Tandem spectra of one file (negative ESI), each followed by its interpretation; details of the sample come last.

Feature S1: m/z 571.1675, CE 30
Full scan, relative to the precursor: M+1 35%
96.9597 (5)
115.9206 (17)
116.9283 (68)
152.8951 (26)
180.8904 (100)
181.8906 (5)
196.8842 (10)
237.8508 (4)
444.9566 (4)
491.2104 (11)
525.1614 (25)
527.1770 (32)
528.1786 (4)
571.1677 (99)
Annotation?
Losses from the precursor: CO2 to 527.1770, CH2O2 to 525.1614, SO3 to 491.2104. Retention 670 s.

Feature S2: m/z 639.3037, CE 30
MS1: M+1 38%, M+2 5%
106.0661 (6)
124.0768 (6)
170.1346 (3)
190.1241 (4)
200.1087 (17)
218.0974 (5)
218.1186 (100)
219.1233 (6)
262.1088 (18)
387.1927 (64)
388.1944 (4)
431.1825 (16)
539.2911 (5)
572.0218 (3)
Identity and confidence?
Tentative composition C33H43N4O9-. Another ion of the same compound would help confirm this. Retention 674 s.
Peak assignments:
- 106.0661 = C7H8N-
- 124.0768 = C7H10NO-
- 190.1241 = C12H16NO-
- 200.1087 = C13H14NO-
- 218.0974 = C16H12N-
- 218.1186 = C13H16NO2-
- 262.1088 = C14H16NO4-
- 387.1927 = C21H27N2O5-
- 431.1825 = C22H27N2O7-

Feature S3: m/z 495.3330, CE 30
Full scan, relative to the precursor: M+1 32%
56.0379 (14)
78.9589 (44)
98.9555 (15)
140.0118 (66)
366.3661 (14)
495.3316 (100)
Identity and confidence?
Tentative composition C28H47O7-. Another ion of the same compound would help confirm this. Retention 677 s.

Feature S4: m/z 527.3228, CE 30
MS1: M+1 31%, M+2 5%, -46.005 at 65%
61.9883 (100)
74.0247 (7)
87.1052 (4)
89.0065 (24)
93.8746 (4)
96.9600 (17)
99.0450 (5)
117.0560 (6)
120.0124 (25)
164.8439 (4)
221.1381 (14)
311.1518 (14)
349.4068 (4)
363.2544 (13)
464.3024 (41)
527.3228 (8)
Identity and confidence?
Tentative composition C28H47O9-. A better scan would help confirm this. Some main peaks are unassigned, so the spectrum may be mixed. Retention 691 s.

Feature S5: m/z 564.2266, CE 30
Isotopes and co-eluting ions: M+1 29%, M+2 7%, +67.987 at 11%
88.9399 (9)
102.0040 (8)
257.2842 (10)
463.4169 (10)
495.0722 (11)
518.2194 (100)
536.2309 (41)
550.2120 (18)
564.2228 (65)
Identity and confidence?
Candidate ion formulas, none certain: C28H38NO9S- (score 0.66, explains 66%). Under C28H38NO9S-: fragments: 550.2120 C27H36NO9S-, 536.2309 C27H38NO8S-, 518.2194 C27H36NO7S-. Losses from the precursor: CO to 536.2309, CH2O2 to 518.2194. Retention 694 s.

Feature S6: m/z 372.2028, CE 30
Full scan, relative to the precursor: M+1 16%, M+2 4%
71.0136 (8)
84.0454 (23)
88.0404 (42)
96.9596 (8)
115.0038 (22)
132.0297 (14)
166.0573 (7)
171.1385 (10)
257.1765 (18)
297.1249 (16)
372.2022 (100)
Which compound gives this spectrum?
Tentative composition C18H30NO7-. Likely class: Carboxylic acids and derivatives. Retention 694 s.
Peak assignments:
- 71.0136 = C3H3O2-
- 84.0454 = C4H6NO-
- 88.0404 = C3H6NO2-
- 115.0038 = C4H3O4-
- 132.0297 = C4H6NO4-
- 171.1385 = C10H19O2-
- 372.2022 = C18H30NO7- (precursor)
Ranked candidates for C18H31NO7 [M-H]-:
- O=C(O)CCCCCCCCCCCCC(=O)NC(CC(=O)O)C(=O)O (in silico), p=14%
- other, p=86%

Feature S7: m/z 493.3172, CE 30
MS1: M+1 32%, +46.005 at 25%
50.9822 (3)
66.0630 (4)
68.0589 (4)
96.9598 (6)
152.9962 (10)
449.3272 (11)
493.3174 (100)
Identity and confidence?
Tentative composition C28H45O7-. Retention 709 s.

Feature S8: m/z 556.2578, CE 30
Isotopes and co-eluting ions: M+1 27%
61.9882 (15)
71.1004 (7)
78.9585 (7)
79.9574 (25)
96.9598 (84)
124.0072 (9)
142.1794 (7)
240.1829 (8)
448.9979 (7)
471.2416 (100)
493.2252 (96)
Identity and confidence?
Candidate ion formulas, none certain: C27H42NO9S- (score 0.12, explains 75%). Retention 719 s.

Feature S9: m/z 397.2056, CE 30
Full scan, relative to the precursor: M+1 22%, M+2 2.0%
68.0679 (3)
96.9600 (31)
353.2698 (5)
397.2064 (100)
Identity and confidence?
Candidate ion formulas, none certain: C21H33O5S- (score 0.76, explains 52%). The first would be C21H34O5S as [M-H]-. Retention 727 s.

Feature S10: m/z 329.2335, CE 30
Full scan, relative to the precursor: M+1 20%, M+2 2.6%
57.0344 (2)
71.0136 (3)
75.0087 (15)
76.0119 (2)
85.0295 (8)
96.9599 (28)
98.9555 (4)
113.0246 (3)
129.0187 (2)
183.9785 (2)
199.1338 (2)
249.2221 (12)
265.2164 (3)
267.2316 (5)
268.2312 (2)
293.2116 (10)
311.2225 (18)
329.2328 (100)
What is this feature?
Composition C18H33O5-; not identified further. Retention 731 s.
Peak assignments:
- 57.0344 = C3H5O-
- 71.0136 = C3H3O2-
- 75.0087 = C2H3O3-
- 85.0295 = C4H5O2-
- 113.0246 = C5H5O3-
- 129.0187 = C5H5O4-
- 199.1338 = C11H19O3-
- 249.2221 = C17H29O- (CH4O4 lost)
- 265.2164 = C17H29O2- (CH2O2 + H2O lost)
- 267.2316 = C17H31O2- (CH2O3 lost)
- 293.2116 = C18H29O3- (2 H2O lost)
- 311.2225 = C18H31O4- (H2O lost)
- 329.2328 = C18H33O5- (precursor)

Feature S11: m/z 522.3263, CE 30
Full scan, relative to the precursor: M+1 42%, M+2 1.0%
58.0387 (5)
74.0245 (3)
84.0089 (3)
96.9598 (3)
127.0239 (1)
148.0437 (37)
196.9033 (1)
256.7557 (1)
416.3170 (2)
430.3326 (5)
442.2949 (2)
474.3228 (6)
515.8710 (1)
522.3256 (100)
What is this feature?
Likely Met-CDCA, CSCCC(NC(=O)CCC(C)C1CCC2C3C(O)CC4CC(O)CCC4(C)C3CCC12C)C(=O)O or a close isomer (C29H49NO5S, [M-H]-). Retention 732 s.
Peak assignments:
- 74.0245 = C2H4NO2-
- 84.0089 = C3H2NO2-
- 96.9598 = HO4S-
- 148.0437 = C5H10NO2S-
- 416.3170 = C26H42NO3-
- 430.3326 = C27H44NO3- (C2H4O2S lost)
- 442.2949 = C27H40NO4- (C2H8OS lost)
- 474.3228 = C28H44NO5- (CH4S lost)
- 522.3256 = C29H48NO5S- (precursor)

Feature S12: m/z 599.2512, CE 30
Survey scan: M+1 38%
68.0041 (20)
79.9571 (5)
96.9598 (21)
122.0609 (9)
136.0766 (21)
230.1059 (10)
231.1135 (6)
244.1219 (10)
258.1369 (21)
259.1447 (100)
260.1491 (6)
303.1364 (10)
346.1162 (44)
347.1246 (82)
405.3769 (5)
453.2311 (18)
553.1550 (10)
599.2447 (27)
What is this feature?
Candidate ion formulas, none certain: C31H37F2N4O4S- (score 0.26, explains 80%); C33H35N4O7- (score 0.11, explains 71%). Retention 735 s.

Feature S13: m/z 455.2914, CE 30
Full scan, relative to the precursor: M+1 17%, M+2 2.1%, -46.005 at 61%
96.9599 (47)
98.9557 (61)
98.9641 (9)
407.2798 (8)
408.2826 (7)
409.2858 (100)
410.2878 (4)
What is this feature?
Tentative composition C25H41O7-. The selected precursor is its M+2 isotope peak. Retention 736 s.

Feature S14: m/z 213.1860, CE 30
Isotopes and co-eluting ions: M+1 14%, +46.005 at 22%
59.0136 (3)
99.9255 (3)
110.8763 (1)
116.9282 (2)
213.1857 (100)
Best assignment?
Ion C13H25O2-, likely [M-H]- of C13H26O2; structure open. Retention 747 s.

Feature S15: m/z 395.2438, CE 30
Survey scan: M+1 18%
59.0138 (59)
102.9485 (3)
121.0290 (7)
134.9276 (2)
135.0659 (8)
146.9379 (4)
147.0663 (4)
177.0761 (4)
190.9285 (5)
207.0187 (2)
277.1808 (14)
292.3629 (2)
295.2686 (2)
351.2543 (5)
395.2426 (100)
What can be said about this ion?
Likely CC(C)(C)c1cc(CCC(=O)OCC(CO)(CO)CO)cc(C(C)(C)C)c1O (C22H36O6, [M-H]-). Retention 751 s.
Peak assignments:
- 59.0138 = C2H3O2- acetate or sugar cross-ring ion
- 121.0290 = C7H5O2-
- 135.0659 = C5H11O4- (piece *OCC(CO)(CO)CO)
- 147.0663 = C6H11O4-
- 177.0761 = C7H13O5- (piece *CC(=O)OCC(CO)(CO)CO)
- 277.1808 = C17H25O3- (piece *OC(=O)CCc1cc(C(C)(C)C)c(O)c(C(C)(C)C)c1)
- 351.2543 = C21H35O4- (CO2 lost)
- 395.2426 = C22H35O6- (precursor)
Ranked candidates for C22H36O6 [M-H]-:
- CC(C)(C)c1cc(CCC(=O)OCC(CO)(CO)CO)cc(C(C)(C)C)c1O, p=71%
- CCCCc1cc(CCC(=O)OCC(CO)(CO)CO)cc(CCCC)c1O, p=3%
- other, p=26%

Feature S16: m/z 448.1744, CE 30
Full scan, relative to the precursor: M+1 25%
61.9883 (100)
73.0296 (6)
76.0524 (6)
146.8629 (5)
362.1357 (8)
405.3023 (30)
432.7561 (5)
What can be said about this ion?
Candidate ion formulas, none certain: C19H31NO9P- (score 0.78, explains 64%). Under C19H31NO9P-: fragments: 362.1357 C15H25NO7P-, 73.0296 C3H5O2-. Retention 761 s.

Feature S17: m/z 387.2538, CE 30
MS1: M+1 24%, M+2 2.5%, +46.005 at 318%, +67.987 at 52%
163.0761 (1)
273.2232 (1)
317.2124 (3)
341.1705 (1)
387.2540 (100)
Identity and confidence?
[M-H]- of C24H36O4; best candidate, uncertain: 3,7-Diketocholanic acid, CC(CCC(=O)O)C1CCC2C3C(=O)CC4CC(=O)CCC4(C)C3CCC12C. Retention 767 s.
Peak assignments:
- 163.0761 = C10H11O2-
- 317.2124 = C20H29O3- (C4H6O lost)
- 387.2540 = C24H35O4- (precursor)
Ranked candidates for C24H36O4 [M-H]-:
- 3,7-Diketocholanic acid, CC(CCC(=O)O)C1CCC2C3C(=O)CC4CC(=O)CCC4(C)C3CCC12C, p=68%
- CC(CCC(=O)O)C1CC(=O)C2C3CCC4CC(=O)CCC4(C)C3CCC12C, p=9%
- CC(CCC(=O)O)CC12CCCC1C1C(=O)CC3CC(=O)CCC3(C)C1CC2, p=7%
- other, p=16%

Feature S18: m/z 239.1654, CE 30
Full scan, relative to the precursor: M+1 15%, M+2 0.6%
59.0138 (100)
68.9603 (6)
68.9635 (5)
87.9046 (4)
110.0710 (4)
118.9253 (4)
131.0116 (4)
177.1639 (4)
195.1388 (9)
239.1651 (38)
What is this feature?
Ion C14H23O3-, likely [M-H]- of C14H24O3; structure open. Retention 772 s.
Peak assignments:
- 59.0138 = C2H3O2-
- 177.1639 = C13H21- (CH2O3 lost)
- 195.1388 = C12H19O2- (C2H4O lost)
- 239.1651 = C14H23O3- (precursor)

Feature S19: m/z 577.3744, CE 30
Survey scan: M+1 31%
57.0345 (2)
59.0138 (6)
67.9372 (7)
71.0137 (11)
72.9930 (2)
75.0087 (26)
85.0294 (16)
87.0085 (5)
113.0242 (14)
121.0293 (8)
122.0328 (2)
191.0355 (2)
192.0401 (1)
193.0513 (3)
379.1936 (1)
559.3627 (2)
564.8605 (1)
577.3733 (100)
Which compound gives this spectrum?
Ion C33H53O8-, likely [M-H]- of C33H54O8; structure open. Retention 790 s.
Peak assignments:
- 57.0345 = C3H5O-
- 59.0138 = C2H3O2-
- 71.0137 = C3H3O2-
- 72.9930 = C2HO3-
- 75.0087 = C2H3O3-
- 85.0294 = C4H5O2-
- 87.0085 = C3H3O3-
- 113.0242 = C5H5O3-
- 121.0293 = C7H5O2-
- 191.0355 = C10H7O4-
- 559.3627 = C33H51O7- (H2O lost)
- 577.3733 = C33H53O8- (precursor)

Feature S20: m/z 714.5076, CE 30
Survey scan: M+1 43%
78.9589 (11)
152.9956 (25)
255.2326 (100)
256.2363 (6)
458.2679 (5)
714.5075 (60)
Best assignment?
Ion C39H73NO8P-, likely [M-H]- of C39H74NO8P; structure open. Likely class: Glycerophospholipids. Retention 814 s.
Peak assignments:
- 78.9589 = O3P-
- 152.9956 = C3H6O5P-
- 255.2326 = C16H31O2-
- 458.2679 = C23H41NO6P-
- 714.5075 = C39H73NO8P- (precursor)
Ranked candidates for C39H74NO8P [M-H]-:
- LNAPE 16:0/N-18:2, CCCCCC=CCC=CCCCCCCCC(=O)NCCOP(=O)(O)OCC(O)COC(=O)CCCCCCCCCCCCCCC, p=17%
- CCCC=CCC=CCCCCCCCC(=O)NCCOP(=O)(O)OCC(O)COC(=O)CCCCCCCCCCCCCCCCC, p=4%
- CCCCC=CCC=CCCCCCCCC(=O)NCCOP(=O)(O)OCC(O)COC(=O)CCCCCCCCCCCCCCCC, p=4%
- CCCCCCC=CCC=CCCCCCCCC(=O)NCCOP(=O)(O)OCC(O)COC(=O)CCCCCCCCCCCCCC, p=4%
- other, p=71%

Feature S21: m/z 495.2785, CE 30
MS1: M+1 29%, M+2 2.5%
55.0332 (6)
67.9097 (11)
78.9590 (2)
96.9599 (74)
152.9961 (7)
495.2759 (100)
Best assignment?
Candidate ion formulas, none certain: C27H43O6S- (score 0.31, explains 40%). Retention 822 s.

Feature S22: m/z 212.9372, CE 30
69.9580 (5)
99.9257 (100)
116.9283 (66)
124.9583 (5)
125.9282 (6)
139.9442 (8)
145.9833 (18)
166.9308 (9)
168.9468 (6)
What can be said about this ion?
Reads as inorganic or metal-containing ion. Retention 827 s.

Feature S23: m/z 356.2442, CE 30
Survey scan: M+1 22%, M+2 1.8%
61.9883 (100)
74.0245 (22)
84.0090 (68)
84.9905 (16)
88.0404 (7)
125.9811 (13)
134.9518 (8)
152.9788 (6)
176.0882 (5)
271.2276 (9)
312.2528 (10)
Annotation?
Candidate ion formulas, none certain: C19H34NO5- (score 0.89, explains 61%). Under C19H34NO5-: assigned ions: 271.2276 C16H31O3-, 88.0404 C3H6NO2-, 84.0090 C3H2NO2-, 74.0245 C2H4NO2-. Losses from the precursor: CO2 to 312.2528. Retention 851 s.

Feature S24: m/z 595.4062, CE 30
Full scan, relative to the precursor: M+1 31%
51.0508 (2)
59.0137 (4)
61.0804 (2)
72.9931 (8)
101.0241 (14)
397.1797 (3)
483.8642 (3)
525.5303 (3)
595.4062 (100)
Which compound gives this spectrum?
Tentative composition C30H59O11-. Retention 854 s.
Peak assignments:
- 59.0137 = C2H3O2-
- 72.9931 = C2HO3-
- 101.0241 = C4H5O3-
- 595.4062 = C30H59O11- (precursor)

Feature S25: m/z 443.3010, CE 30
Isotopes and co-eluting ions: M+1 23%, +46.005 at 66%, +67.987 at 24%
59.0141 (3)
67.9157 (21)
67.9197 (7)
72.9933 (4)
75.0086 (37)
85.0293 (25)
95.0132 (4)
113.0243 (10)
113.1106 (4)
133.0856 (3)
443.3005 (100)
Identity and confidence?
Tentative composition C24H43O7-. Retention 857 s.
Peak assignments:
- 59.0141 = C2H3O2-
- 72.9933 = C2HO3-
- 75.0086 = C2H3O3-
- 85.0293 = C4H5O2-
- 95.0132 = C5H3O2-
- 113.0243 = C5H5O3-
- 443.3005 = C24H43O7- (precursor)

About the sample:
Mass spectrometer: Thermo Scientific Q Exactive Plus
